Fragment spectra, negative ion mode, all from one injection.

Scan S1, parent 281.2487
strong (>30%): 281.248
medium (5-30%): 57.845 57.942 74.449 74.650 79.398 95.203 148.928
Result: Composition C18H33O2-; not identified further. A better scan would help confirm this. Some main peaks are unassigned, so the spectrum may be mixed. RT 14.8 min. CE 77.

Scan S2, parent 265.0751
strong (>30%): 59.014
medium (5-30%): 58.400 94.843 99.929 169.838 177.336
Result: Best ion formula, uncertain: C10H17O6S-. Some main peaks are unassigned, so the spectrum may be mixed. RT 14.8 min. CE 77.

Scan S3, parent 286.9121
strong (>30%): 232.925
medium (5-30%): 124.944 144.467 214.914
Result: Reads as inorganic or metal-containing ion. A better scan would help confirm this. RT 14.8 min. CE 77.

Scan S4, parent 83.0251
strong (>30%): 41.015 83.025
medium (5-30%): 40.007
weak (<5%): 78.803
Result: C3H3N2O-; most likely C3H4N2O as [M-H]-. No structure assigned. RT 14.7 min. CE 77.
Ranked candidates for C3H4N2O [M-H]-: N-cyanoacetamide, CC(=O)NC#N, p=0.45; not listed, p=0.55

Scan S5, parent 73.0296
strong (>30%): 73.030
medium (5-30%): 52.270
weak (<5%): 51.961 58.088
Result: Composition C3H5O2-; not identified further. A better scan would help confirm this. RT 14.8 min. CE 77.

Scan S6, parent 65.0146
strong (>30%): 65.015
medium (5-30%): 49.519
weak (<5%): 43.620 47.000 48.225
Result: Composition C3HN2-; not identified further. A better scan would help confirm this. RT 14.8 min. CE 77.

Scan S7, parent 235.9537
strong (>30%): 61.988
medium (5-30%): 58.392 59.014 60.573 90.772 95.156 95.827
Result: Reads as inorganic or metal-containing ion. A better scan would help confirm this. RT 14.8 min. CE 77.

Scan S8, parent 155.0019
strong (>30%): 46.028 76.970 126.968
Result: Best ion formula, uncertain: C3H7O5S-. A better scan would help confirm this. RT 14.8 min. CE 77.
Ranked candidates for C3H8O5S [M-H]-: methyl 2,2-dihydroxyethanesulfonate, COS(=O)(=O)CC(O)O, p=0.11; not listed, p=0.89
Peak assignments: 76.970 CHO2S- (loss of C2H6O3)

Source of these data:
Organism or sample type: Escherichia coli
Mass spectrometer: Thermo Orbitrap Exploris 240
Material: bacterial cell pellet
Time: 4 h
Strain: clinical isolate
Dose: 4x MIC
Dataset: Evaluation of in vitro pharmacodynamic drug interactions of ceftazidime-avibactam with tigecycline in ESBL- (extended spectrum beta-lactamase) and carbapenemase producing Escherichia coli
